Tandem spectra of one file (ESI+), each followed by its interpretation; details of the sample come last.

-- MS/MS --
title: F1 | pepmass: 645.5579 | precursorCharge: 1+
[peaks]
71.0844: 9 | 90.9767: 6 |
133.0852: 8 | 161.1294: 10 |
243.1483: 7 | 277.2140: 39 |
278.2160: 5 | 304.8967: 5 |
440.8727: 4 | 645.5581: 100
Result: Probably CE 16:1, C43H74O2, as [M+Na]+.
Peaks: 645.5581 = C43H74NaO2+ (precursor); 277.2140 = C16H30NaO2+

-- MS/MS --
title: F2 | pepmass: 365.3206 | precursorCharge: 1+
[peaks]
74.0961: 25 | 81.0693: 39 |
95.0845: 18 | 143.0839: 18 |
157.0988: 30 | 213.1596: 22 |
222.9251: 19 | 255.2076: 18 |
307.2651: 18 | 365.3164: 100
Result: Fragments with one fitting formula: 81.0693 C6H9+, 74.0961 C4H12N+.

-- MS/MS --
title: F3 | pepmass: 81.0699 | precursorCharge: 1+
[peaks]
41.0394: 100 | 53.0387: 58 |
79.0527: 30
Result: Tentative composition C6H9+.
Peaks: 53.0387 = C4H5+ (loss of C2H4); 41.0394 = C3H5+ (loss of C3H4)

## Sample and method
Organism or sample type: Homo sapiens
Mass spectrometer: 6545 Q-TOF LC/MS
Data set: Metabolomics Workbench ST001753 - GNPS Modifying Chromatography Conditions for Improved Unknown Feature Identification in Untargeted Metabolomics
